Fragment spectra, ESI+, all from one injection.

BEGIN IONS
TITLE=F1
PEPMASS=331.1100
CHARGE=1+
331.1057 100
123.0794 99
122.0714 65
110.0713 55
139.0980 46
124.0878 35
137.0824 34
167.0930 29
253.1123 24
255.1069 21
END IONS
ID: Low-mass fragments fit 122.0714 C6H8N3+, 110.0713 C5H8N3+. Retention 3.3 min.

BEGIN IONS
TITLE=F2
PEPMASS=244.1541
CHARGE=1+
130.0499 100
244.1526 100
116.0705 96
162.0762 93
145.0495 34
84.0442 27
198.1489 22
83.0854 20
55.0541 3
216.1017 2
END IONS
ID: Neutral losses: CH2O2 to 198.1489. Low-mass fragments fit 162.0762 C6H12NO4+, 145.0495 C6H9O4+, 130.0499 C5H8NO3+, 116.0705 C5H10NO2+, 84.0442 C4H6NO+, 83.0854 C6H11+. Retention 3.1 min.

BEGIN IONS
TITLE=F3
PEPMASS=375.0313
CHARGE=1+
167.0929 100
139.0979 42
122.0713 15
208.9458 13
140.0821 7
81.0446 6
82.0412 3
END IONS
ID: Formula candidates: C9H13N4NaO9P+ (93% of fragment height); C16H12ClN4O3S+ (93% of fragment height). Low-mass fragments fit 167.0929 C7H11N4O+, 140.0821 C6H10N3O+, 139.0979 C6H11N4+, 122.0713 C6H8N3+, 81.0446 C4H5N2+. Retention 3.0 min.

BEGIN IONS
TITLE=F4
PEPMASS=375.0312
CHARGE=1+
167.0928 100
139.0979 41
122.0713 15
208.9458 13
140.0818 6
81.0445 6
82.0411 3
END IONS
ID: Formula candidates: C9H13N4NaO9P+ (100% of fragment height); C16H12ClN4O3S+ (100% of fragment height). If right, neutral C9H13N4O9P, [M+Na]+. Assuming C9H13N4NaO9P+: fragment formulas: 208.9458 C2H3NaO8P+, 167.0928 C7H11N4O+, 140.0818 C6H10N3O+, 139.0979 C6H11N4+, 122.0713 C6H8N3+, 81.0445 C4H5N2+. Retention 3.2 min.

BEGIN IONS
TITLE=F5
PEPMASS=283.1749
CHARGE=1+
89.0594 100 C4H9O2+
133.0857 40 C6H13O3+
107.0701 11 C4H11O3+
237.9864 9
265.1204 6
123.0793 5
122.0713 4
223.9889 4
110.0710 4
237.1276 3
END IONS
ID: Likely Hexaethylene glycol, OCCOCCOCCOCCOCCOCCO (C12H26O7, [M+H]+). Likely class: Organooxygen compounds. Confidence 0.73. Retention 3.4 min.
Chance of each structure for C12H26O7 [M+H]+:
  Hexaethylene glycol, OCCOCCOCCOCCOCCOCCO (0.73)
  none of these (0.27)

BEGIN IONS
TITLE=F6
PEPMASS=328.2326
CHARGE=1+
89.0594 100 C4H9O2+
133.0858 87 C6H13O3+
117.0545 45 C5H9O3+
233.0359 25
251.0467 15
103.0388 14 C4H7O3+
153.0701 14
177.1121 13 C8H17O4+
283.1750 12 C12H27O7+ loss of C2H7N
107.0703 12 C4H11O3+
END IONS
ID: Likely formula C14H30O7 ([M+NH4]+, ion C14H34NO7+). Likely class: Organooxygen compounds. Confidence 0.89. Retention 3.6 min.
Chance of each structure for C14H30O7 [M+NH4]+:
  CCOCCOCCOCCOCCOCCOCCO (0.48)
  CCC(O)COCCOCCOCCOCCOCCO (0.03)
  none of these (0.49)

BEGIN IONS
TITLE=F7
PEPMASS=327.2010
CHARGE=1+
89.0595 100 C4H9O2+
133.0860 48 C6H13O3+
107.0702 9 C4H11O3+
233.0364 7
177.1124 4 C8H17O4+
153.0701 3
87.0440 3
117.0548 3
251.0467 3
END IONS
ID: Tentatively heptaethylene glycol, OCCOCCOCCOCCOCCOCCOCCO (C14H30O8, [M+H]+). Likely class: Organooxygen compounds. Confidence 0.57. Retention 4.5 min.
Chance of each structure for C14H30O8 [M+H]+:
  heptaethylene glycol, OCCOCCOCCOCCOCCOCCOCCO (0.57)
  none of these (0.43)

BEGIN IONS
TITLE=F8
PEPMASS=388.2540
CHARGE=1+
89.0594 100 C4H9O2+
133.0858 81 C6H13O3+
87.0438 35 C4H7O2+
388.2515 18 C16H38NO9+ (precursor)
107.0702 11 C4H11O3+
177.1117 7 C8H17O4+
131.0699 7 C6H11O3+
370.1372 6
370.1780 6
73.0649 5 C4H9O+
END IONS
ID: Likely Octaethylene glycol, OCCOCCOCCOCCOCCOCCOCCOCCO (C16H34O9, [M+NH4]+). Likely class: Organooxygen compounds. Confidence 0.90. Retention 4.1 min.
Chance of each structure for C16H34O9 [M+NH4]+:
  Octaethylene glycol, OCCOCCOCCOCCOCCOCCOCCOCCO (0.90)
  none of these (0.10)

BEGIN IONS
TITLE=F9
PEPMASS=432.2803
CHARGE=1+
89.0594 100 C4H9O2+
133.0858 54 C6H13O3+
87.0437 14 C4H7O2+
177.1117 10 C8H17O4+
107.0700 9 C4H11O3+
167.0926 6
122.0713 5
432.2827 5 C18H42NO10+ (precursor)
131.0699 3
284.3053 3
END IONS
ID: Likely Nonaethylene glycol, OCCOCCOCCOCCOCCOCCOCCOCCOCCO (C18H38O10, [M+NH4]+). Likely class: Organooxygen compounds. Confidence 0.85. Retention 4.9 min.
Chance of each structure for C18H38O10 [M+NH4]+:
  Nonaethylene glycol, OCCOCCOCCOCCOCCOCCOCCOCCOCCO (0.85)
  none of these (0.15)

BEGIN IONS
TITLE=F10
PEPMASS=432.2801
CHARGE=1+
89.0595 100 C4H9O2+
133.0858 63 C6H13O3+
87.0438 27 C4H7O2+
177.1125 10 C8H17O4+
107.0699 9 C4H11O3+
131.0704 6 C6H11O3+
122.0709 5
113.0596 5 C6H9O2+
414.1664 3
167.0926 3
END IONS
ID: Likely Nonaethylene glycol, OCCOCCOCCOCCOCCOCCOCCOCCOCCO (C18H38O10, [M+NH4]+). Likely class: Organooxygen compounds. Confidence 0.85. Retention 4.8 min.
Chance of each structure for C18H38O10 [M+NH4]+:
  Nonaethylene glycol, OCCOCCOCCOCCOCCOCCOCCOCCOCCO (0.85)
  none of these (0.15)

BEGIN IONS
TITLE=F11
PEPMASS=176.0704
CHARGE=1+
176.0713 100 C10H10NO2+ (precursor)
148.0392 56 C8H6NO2+ loss of C2H4
130.0286 25
133.0283 5 C8H5O2+ loss of C2H5N
133.0646 1
END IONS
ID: Tentatively 2-ethylisoindole-1,3-dione, CCN1C(=O)c2ccccc2C1=O (C10H9NO2, [M+H]+). Confidence 0.57. Retention 3.6 min.
Chance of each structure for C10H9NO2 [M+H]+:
  2-ethylisoindole-1,3-dione, CCN1C(=O)c2ccccc2C1=O (0.57)
  none of these (0.43)

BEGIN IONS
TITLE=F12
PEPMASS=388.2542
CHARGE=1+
89.0595 100 C4H9O2+
133.0859 60 C6H13O3+
87.0439 41 C4H7O2+
388.2519 17 C16H38NO9+ (precursor)
131.0706 10 C6H11O3+
122.0712 9
177.1111 9 C8H17O4+
107.0700 8 C4H11O3+
123.0786 6
370.1376 6
END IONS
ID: Likely Octaethylene glycol, OCCOCCOCCOCCOCCOCCOCCOCCO (C16H34O9, [M+NH4]+). Likely class: Organooxygen compounds. Confidence 0.89. Retention 4.0 min.
Chance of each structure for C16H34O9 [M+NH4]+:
  Octaethylene glycol, OCCOCCOCCOCCOCCOCCOCCOCCO (0.89)
  none of these (0.11)

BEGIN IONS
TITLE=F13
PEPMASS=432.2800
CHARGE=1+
89.0594 100 C4H9O2+
133.0859 65 C6H13O3+
124.0866 23
110.0711 16
123.0791 15
87.0439 15 C4H7O2+
107.0701 10 C4H11O3+
122.0715 7
177.1114 6 C8H17O4+
414.1679 5
END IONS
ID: Likely Nonaethylene glycol, OCCOCCOCCOCCOCCOCCOCCOCCOCCO (C18H38O10, [M+NH4]+). Likely class: Organooxygen compounds. Confidence 0.82. Retention 4.1 min.
Chance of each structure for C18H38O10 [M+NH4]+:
  Nonaethylene glycol, OCCOCCOCCOCCOCCOCCOCCOCCOCCO (0.82)
  none of these (0.18)

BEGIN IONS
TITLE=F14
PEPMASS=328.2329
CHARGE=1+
89.0595 100 C4H9O2+
133.0859 82 C6H13O3+
117.0546 28 C5H9O3+
233.0364 19
177.1122 16 C8H17O4+
123.0790 13
283.1756 12 C12H27O7+ loss of C2H7N
122.0711 11
107.0702 11 C4H11O3+
103.0387 10 C4H7O3+
END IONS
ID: Likely formula C14H30O7 ([M+NH4]+, ion C14H34NO7+). Likely class: Organooxygen compounds. Confidence 0.89. Retention 3.7 min.
Chance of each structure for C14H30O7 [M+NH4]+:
  CCOCCOCCOCCOCCOCCOCCO (0.48)
  CCC(O)COCCOCCOCCOCCOCCO (0.03)
  none of these (0.49)

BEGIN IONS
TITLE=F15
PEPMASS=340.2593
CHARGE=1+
322.2490 100 C18H32N3O2+ loss of H2O
340.2595 72 C18H34N3O3+ (precursor)
209.1649 59 C12H21N2O+
227.1756 33 C12H23N2O2+
323.2527 18
114.0913 17 C6H12NO+
96.0806 11 C6H10N+
226.1915 10 C12H24N3O+
210.1681 7
113.1073 5 C6H13N2+
END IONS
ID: Likely O=C1CCCCCNC(=O)CCCCCNC(=O)CCCCCN1 (C18H33N3O3, [M+H]+). Likely class: Lactams. Confidence 0.75. Retention 4.9 min.
Chance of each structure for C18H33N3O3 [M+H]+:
  O=C1CCCCCNC(=O)CCCCCNC(=O)CCCCCN1 (0.75)
  none of these (0.25)

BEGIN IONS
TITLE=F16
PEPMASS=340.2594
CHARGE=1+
322.2488 100 C18H32N3O2+ loss of H2O
340.2592 67 C18H34N3O3+ (precursor)
209.1648 51 C12H21N2O+
227.1754 30 C12H23N2O2+
114.0912 14 C6H12NO+
226.1913 9 C12H24N3O+
96.0805 8 C6H10N+
87.0438 5 C4H7O2+
113.1072 5 C6H13N2+
123.0792 2
END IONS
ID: Likely O=C1CCCCCNC(=O)CCCCCNC(=O)CCCCCN1 (C18H33N3O3, [M+H]+). Likely class: Lactams. Confidence 0.74. Retention 4.3 min.
Chance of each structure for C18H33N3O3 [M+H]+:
  O=C1CCCCCNC(=O)CCCCCNC(=O)CCCCCN1 (0.74)
  none of these (0.26)

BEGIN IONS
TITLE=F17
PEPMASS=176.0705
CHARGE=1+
176.0713 100 C10H10NO2+ (precursor)
148.0392 53 C8H6NO2+ loss of C2H4
130.0286 24
133.0283 5 C8H5O2+ loss of C2H5N
133.0646 1
END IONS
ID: Tentatively 2-ethylisoindole-1,3-dione, CCN1C(=O)c2ccccc2C1=O (C10H9NO2, [M+H]+). Confidence 0.57. Retention 3.8 min.
Chance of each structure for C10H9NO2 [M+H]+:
  2-ethylisoindole-1,3-dione, CCN1C(=O)c2ccccc2C1=O (0.57)
  none of these (0.43)

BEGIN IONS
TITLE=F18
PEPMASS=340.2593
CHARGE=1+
322.2492 100 C18H32N3O2+ loss of H2O
340.2598 68 C18H34N3O3+ (precursor)
209.1651 57 C12H21N2O+
227.1757 31 C12H23N2O2+
323.2530 17
114.0913 17 C6H12NO+
226.1917 10 C12H24N3O+
96.0807 10 C6H10N+
210.1678 6
113.1073 5 C6H13N2+
END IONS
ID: Likely O=C1CCCCCNC(=O)CCCCCNC(=O)CCCCCN1 (C18H33N3O3, [M+H]+). Likely class: Lactams. Confidence 0.75. Retention 4.8 min.
Chance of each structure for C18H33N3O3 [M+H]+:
  O=C1CCCCCNC(=O)CCCCCNC(=O)CCCCCN1 (0.75)
  none of these (0.25)

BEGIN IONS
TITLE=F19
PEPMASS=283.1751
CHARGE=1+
89.0595 100 C4H9O2+
133.0859 36 C6H13O3+
107.0701 10 C4H11O3+
237.9865 9
283.1717 8 C12H27O7+ (precursor)
177.1125 3
194.1165 3
223.9886 3
265.1190 3
87.0437 3
END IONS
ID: Likely Hexaethylene glycol, OCCOCCOCCOCCOCCOCCO (C12H26O7, [M+H]+). Likely class: Organooxygen compounds. Confidence 0.74. Retention 3.5 min.
Chance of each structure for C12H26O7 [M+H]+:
  Hexaethylene glycol, OCCOCCOCCOCCOCCOCCO (0.74)
  none of these (0.26)

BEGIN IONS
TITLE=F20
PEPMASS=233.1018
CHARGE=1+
117.0545 100 C5H9O3+
57.0333 13 C3H5O+
205.1069 9 C9H17O5+ loss of CO
175.1319 7
187.1113 7
191.0934 7
215.0844 6
173.0957 6
113.0597 5 C6H9O2+
187.0746 5
END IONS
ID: The ion is C10H17O6+. This scan alone may not settle the call. Confidence 0.98. Retention 3.7 min.

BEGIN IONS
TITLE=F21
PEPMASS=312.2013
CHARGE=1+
87.0438 100 C4H7O2+
117.0545 48 C5H9O3+
131.0702 16 C6H11O3+
175.0965 12
89.0594 11 C4H9O2+
294.1024 9
133.0858 9 C6H13O3+
266.1385 9
294.1355 8
248.1278 8
END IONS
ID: Likely formula C13H26O7 ([M+NH4]+, ion C13H30NO7+). This scan alone may not settle the call. Confidence 0.89. Retention 4.4 min.
Chance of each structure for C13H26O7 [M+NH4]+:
  COCCOCCOCCOCCOCCC(=O)OC (0.25)
  none of these (0.75)

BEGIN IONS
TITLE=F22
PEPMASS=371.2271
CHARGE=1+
89.0595 100 C4H9O2+
133.0858 45 C6H13O3+
122.0712 29
107.0700 9 C4H11O3+
123.0789 7
177.1116 4 C8H17O4+
87.0437 4 C4H7O2+
124.0866 3
212.0839 3
110.0709 3
END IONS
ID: Likely Octaethylene glycol, OCCOCCOCCOCCOCCOCCOCCOCCO (C16H34O9, [M+H]+). Likely class: Organooxygen compounds. Confidence 0.75. Retention 5.0 min.
Chance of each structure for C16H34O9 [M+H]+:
  Octaethylene glycol, OCCOCCOCCOCCOCCOCCOCCOCCO (0.75)
  none of these (0.25)

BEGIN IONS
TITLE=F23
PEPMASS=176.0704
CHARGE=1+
176.0715 100 C10H10NO2+ (precursor)
148.0394 57 C8H6NO2+ loss of C2H4
130.0287 26
133.0284 5 C8H5O2+ loss of C2H5N
133.0650 1
END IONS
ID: Tentatively 2-ethylisoindole-1,3-dione, CCN1C(=O)c2ccccc2C1=O (C10H9NO2, [M+H]+). Confidence 0.57. Retention 3.6 min.
Chance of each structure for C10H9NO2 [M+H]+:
  2-ethylisoindole-1,3-dione, CCN1C(=O)c2ccccc2C1=O (0.57)
  none of these (0.43)

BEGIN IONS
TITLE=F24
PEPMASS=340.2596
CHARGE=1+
322.2489 100 C18H32N3O2+ loss of H2O
340.2593 65 C18H34N3O3+ (precursor)
209.1648 51 C12H21N2O+
227.1754 29 C12H23N2O2+
114.0912 12 C6H12NO+
226.1913 9 C12H24N3O+
96.0806 7 C6H10N+
87.0439 4 C4H7O2+
113.1074 3
228.1593 2
END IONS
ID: Likely O=C1CCCCCNC(=O)CCCCCNC(=O)CCCCCN1 (C18H33N3O3, [M+H]+). Likely class: Lactams. Confidence 0.74. Retention 4.3 min.
Chance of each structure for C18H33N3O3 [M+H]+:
  O=C1CCCCCNC(=O)CCCCCNC(=O)CCCCCN1 (0.74)
  none of these (0.26)

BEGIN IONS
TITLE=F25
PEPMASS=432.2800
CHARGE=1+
89.0595 100 C4H9O2+
133.0859 60 C6H13O3+
87.0439 32 C4H7O2+
107.0700 10 C4H11O3+
177.1124 8 C8H17O4+
122.0712 7
131.0702 4 C6H11O3+
113.0597 4
167.0923 3
414.2006 3
END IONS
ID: Likely Nonaethylene glycol, OCCOCCOCCOCCOCCOCCOCCOCCOCCO (C18H38O10, [M+NH4]+). Likely class: Organooxygen compounds. Confidence 0.85. Retention 4.7 min.
Chance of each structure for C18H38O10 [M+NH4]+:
  Nonaethylene glycol, OCCOCCOCCOCCOCCOCCOCCOCCOCCO (0.85)
  none of these (0.15)

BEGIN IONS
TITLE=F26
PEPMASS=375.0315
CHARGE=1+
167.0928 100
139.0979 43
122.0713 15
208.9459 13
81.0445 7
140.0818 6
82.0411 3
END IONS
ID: Formula candidates: C16H12ClN4O3S+ (100% of fragment height). Low-mass fragments fit 167.0928 C7H11N4O+, 140.0818 C6H10N3O+, 139.0979 C6H11N4+, 122.0713 C6H8N3+, 81.0445 C4H5N2+. Retention 3.2 min.

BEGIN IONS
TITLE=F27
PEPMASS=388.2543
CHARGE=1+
89.0595 100 C4H9O2+
133.0859 66 C6H13O3+
87.0438 30 C4H7O2+
388.2513 14 C16H38NO9+ (precursor)
107.0700 10 C4H11O3+
177.1113 7 C8H17O4+
370.1407 6
131.0697 6 C6H11O3+
370.1743 6
115.0980 3
END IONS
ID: Likely Octaethylene glycol, OCCOCCOCCOCCOCCOCCOCCOCCO (C16H34O9, [M+NH4]+). Likely class: Organooxygen compounds. Confidence 0.90. Retention 4.2 min.
Chance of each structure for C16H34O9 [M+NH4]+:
  Octaethylene glycol, OCCOCCOCCOCCOCCOCCOCCOCCO (0.90)
  none of these (0.10)

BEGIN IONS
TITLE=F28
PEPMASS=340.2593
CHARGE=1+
322.2494 100 C18H32N3O2+ loss of H2O
340.2599 70 C18H34N3O3+ (precursor)
209.1652 59 C12H21N2O+
227.1758 33 C12H23N2O2+
323.2530 17
114.0914 17 C6H12NO+
226.1917 11 C12H24N3O+
96.0807 10 C6H10N+
210.1684 6
113.1073 5 C6H13N2+
END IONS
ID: Likely O=C1CCCCCNC(=O)CCCCCNC(=O)CCCCCN1 (C18H33N3O3, [M+H]+). Likely class: Lactams. Confidence 0.75. Retention 4.5 min.
Chance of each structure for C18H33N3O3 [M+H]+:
  O=C1CCCCCNC(=O)CCCCCNC(=O)CCCCCN1 (0.75)
  none of these (0.25)

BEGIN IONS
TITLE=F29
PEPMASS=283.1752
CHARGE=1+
89.0594 100 C4H9O2+
133.0858 40 C6H13O3+
107.0700 10 C4H11O3+
237.9860 9
177.1129 3
223.9884 3
265.1194 2
237.1248 2
123.0787 2
124.0865 2
END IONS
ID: Likely Hexaethylene glycol, OCCOCCOCCOCCOCCOCCO (C12H26O7, [M+H]+). Likely class: Organooxygen compounds. Confidence 0.73. Retention 3.5 min.
Chance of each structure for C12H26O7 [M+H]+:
  Hexaethylene glycol, OCCOCCOCCOCCOCCOCCO (0.73)
  none of these (0.27)

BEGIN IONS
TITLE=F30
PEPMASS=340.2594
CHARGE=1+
322.2491 100 C18H32N3O2+ loss of H2O
340.2596 68 C18H34N3O3+ (precursor)
209.1650 56 C12H21N2O+
227.1756 32 C12H23N2O2+
323.2529 16
114.0913 16 C6H12NO+
226.1916 10 C12H24N3O+
96.0806 10 C6H10N+
210.1681 6
113.1073 4 C6H13N2+
END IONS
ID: Likely O=C1CCCCCNC(=O)CCCCCNC(=O)CCCCCN1 (C18H33N3O3, [M+H]+). Likely class: Lactams. Confidence 0.75. Retention 4.8 min.
Chance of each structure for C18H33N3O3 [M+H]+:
  O=C1CCCCCNC(=O)CCCCCNC(=O)CCCCCN1 (0.75)
  none of these (0.25)

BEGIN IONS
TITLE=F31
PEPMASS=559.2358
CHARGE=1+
122.0710 100 C6H8N3+
429.1732 50 C17H29N6O3S2+
149.0737 40 C5H13N2OS+
270.1379 40 C11H20N5OS+
412.1466 29 C17H26N5O3S2+
263.0878 21
167.0924 18 C7H11N4O+
253.1116 14 C11H17N4OS+
358.1364 11 C14H24N5O2S2+
115.0210 10 C5H7OS+
END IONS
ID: Likely formula C23H38N6O6S2 ([M+H]+, ion C23H39N6O6S2+). Confidence 0.83. Retention 3.9 min.
Chance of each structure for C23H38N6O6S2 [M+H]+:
  CC(=C(CCO)SSCCNC(=O)CCNC(=O)C(O)C(C)(C)CO)N(C=O)Cc1cnc(C)nc1N (in silico) (0.10)
  none of these (0.90)

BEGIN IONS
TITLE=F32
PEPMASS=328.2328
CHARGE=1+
89.0595 100 C4H9O2+
133.0859 80 C6H13O3+
117.0546 41 C5H9O3+
233.0358 18
283.1747 13 C12H27O7+ loss of C2H7N
103.0387 12 C4H7O3+
153.0702 12
177.1125 12 C8H17O4+
107.0701 9 C4H11O3+
251.0461 9
END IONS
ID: Likely formula C14H30O7 ([M+NH4]+, ion C14H34NO7+). Likely class: Organooxygen compounds. Confidence 0.89. Retention 3.6 min.
Chance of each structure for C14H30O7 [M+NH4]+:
  CCOCCOCCOCCOCCOCCOCCO (0.48)
  CCC(O)COCCOCCOCCOCCOCCO (0.03)
  none of these (0.49)

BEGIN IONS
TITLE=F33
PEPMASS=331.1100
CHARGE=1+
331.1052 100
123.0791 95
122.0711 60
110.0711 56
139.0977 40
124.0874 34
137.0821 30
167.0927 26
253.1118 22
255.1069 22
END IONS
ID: Low-mass fragments fit 122.0711 C6H8N3+, 110.0711 C5H8N3+. Retention 3.4 min.

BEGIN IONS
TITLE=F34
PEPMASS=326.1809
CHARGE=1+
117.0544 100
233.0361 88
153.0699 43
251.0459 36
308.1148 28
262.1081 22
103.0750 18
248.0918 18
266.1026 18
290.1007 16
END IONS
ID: Ion formula probably C13H28NO8+. Another ion of the same compound would help confirm this. Much of the strong signal is not assigned to this ion. Retention 4.6 min.

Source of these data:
Source given for the study: environmental samples
Acquired on: Q Exactive
Preparation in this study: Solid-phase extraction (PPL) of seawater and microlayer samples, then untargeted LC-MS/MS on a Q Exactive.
This injection: extract: solid-phase extraction (PPL); setting: seaspray mesocosm; material: total organic matter
Dataset: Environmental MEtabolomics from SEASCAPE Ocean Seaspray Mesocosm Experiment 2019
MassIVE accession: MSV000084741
